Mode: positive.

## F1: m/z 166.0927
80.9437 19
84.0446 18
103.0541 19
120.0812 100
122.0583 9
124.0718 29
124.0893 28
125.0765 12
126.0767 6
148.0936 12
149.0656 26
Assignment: Neutral losses: NH3 to 149.0656. tR 9.1 min.

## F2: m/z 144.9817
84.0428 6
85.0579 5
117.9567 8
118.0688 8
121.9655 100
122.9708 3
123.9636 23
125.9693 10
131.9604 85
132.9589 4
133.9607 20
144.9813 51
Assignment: Reads as inorganic or metal-containing ion. tR 9.1 min.

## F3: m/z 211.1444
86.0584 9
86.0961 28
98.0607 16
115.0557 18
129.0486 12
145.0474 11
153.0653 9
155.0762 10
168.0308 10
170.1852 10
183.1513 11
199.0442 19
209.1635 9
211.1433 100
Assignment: Best ion formula, uncertain: C11H19N2O2+. tR 9.1 min.

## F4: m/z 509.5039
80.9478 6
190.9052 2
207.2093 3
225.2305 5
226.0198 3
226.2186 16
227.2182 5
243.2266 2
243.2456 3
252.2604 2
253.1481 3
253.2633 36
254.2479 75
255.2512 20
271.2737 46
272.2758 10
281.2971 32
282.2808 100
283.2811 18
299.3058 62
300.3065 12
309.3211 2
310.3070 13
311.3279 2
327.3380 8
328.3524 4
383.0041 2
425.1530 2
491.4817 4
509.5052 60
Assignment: Best ion formula, uncertain: C32H65N2O2+. This scan alone may not settle the call. tR 9.3 min.
Fragment ions: m/z 509.5052 precursor | m/z 327.3380 C20H43N2O+ | m/z 299.3058 C18H39N2O+ | m/z 271.2737 C16H35N2O+ | m/z 254.2479 C16H32NO+ | m/z 253.2633 C16H33N2+ | m/z 225.2305 C14H29N2+

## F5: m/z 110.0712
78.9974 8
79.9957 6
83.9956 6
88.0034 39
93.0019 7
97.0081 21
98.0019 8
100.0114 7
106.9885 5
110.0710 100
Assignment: The ion is C5H8N3+. This scan alone may not settle the call. tR 9.4 min.

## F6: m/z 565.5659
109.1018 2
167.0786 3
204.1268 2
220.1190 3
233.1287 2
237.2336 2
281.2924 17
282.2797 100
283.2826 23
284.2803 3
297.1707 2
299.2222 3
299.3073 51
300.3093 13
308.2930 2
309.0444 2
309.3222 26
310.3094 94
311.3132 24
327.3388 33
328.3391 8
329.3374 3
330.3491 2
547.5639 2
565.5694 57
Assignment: Likely N-[2-(hexadecanoylamino)ethyl]octadecanamide, CCCCCCCCCCCCCCCCCC(=O)NCCNC(=O)CCCCCCCCCCCCCCC or a close isomer (C36H72N2O2, [M+H]+). This scan alone may not settle the call. tR 9.5 min.
Fragment ions: m/z 565.5694 precursor | m/z 310.3094 C20H40NO+ | m/z 282.2797 C18H36NO+ | m/z 281.2924 C18H37N2+
Chance of each structure for C36H72N2O2 [M+H]+: N-[2-(hexadecanoylamino)ethyl]octadecanamide, CCCCCCCCCCCCCCCCCC(=O)NCCNC(=O)CCCCCCCCCCCCCCC: 0.74 | something else: 0.26

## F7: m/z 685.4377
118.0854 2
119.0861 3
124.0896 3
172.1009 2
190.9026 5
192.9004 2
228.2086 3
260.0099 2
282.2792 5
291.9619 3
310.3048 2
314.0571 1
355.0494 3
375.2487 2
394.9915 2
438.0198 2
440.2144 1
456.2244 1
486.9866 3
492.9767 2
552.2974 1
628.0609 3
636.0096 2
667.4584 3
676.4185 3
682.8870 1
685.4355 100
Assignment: Best ion formula, uncertain: C42H63NaO4P+. This scan alone may not settle the call. tR 9.6 min.

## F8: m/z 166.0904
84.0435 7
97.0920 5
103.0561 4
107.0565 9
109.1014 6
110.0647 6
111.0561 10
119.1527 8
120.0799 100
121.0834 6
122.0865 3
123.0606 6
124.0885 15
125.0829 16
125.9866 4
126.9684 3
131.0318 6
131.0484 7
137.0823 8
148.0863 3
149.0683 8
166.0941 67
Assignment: Not annotated. tR 9.6 min.

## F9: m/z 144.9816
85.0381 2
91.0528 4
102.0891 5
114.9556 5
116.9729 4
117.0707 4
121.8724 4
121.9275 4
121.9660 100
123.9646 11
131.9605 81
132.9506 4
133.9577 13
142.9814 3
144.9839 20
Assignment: Reads as inorganic or metal-containing ion. tR 9.7 min.

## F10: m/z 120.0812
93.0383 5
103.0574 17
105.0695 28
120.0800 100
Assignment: The ion is C8H10N+. This scan alone may not settle the call. tR 9.7 min.

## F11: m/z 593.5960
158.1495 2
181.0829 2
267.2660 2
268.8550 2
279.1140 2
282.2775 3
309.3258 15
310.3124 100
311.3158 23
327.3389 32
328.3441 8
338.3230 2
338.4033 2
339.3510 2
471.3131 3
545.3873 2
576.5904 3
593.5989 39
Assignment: The ion is C38H77N2O2+. This scan alone may not settle the call. tR 9.8 min.

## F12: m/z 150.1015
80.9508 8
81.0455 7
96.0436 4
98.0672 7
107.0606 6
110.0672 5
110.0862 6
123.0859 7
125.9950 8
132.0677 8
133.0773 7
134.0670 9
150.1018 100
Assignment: Best ion formula, uncertain: C8H12N3+. This scan alone may not settle the call. tR 9.8 min.

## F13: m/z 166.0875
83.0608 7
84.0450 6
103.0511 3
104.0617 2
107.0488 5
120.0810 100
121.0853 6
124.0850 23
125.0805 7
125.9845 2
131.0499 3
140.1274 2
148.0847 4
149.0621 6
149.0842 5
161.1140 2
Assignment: Likely Phenylalanine, NC(Cc1ccccc1)C(=O)O (C9H11NO2, [M+H]+). Likely class: Carboxylic acids and derivatives. This scan alone may not settle the call. tR 9.9 min.
Fragment ions: m/z 107.0488 C7H7O+ | m/z 84.0450 C4H6NO+
Chance of each structure for C9H11NO2 [M+H]+: Phenylalanine, NC(Cc1ccccc1)C(=O)O: 0.79 | something else: 0.21

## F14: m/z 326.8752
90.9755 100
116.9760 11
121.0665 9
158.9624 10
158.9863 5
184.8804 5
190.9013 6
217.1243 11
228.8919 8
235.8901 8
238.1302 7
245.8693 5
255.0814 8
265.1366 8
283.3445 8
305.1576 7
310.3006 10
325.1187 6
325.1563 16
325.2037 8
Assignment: Probably not a sample metabolite as such: salt cluster ion, C2H4O4Cl2F3Na3K+. This scan alone may not settle the call. tR 9.9 min.

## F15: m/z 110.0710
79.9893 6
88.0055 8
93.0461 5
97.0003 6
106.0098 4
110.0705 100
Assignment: Likely formula C5H7N3 ([M+H]+, ion C5H8N3+). tR 9.9 min.

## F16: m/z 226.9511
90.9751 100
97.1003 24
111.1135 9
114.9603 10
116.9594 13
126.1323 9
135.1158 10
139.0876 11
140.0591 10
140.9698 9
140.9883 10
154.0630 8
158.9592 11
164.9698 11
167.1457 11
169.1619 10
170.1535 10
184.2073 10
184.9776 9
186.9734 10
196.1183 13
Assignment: Best ion formula, uncertain: C5H7O4S3+. This scan alone may not settle the call. Some main peaks are unassigned, so the spectrum may be mixed. tR 9.9 min.

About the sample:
Species named by the depositors: Homo sapiens
Instrument: maXis
Preparation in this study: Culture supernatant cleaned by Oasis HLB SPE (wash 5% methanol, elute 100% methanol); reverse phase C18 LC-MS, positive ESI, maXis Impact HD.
Extract: SPE, 100% methanol elution
Strain: Cardiobacterium valvarum F0432
Setting: aerobic
Method: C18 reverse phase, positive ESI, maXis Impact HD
Material: culture supernatant
Medium: brain heart infusion broth
Project: HMP cultures full set
Accession: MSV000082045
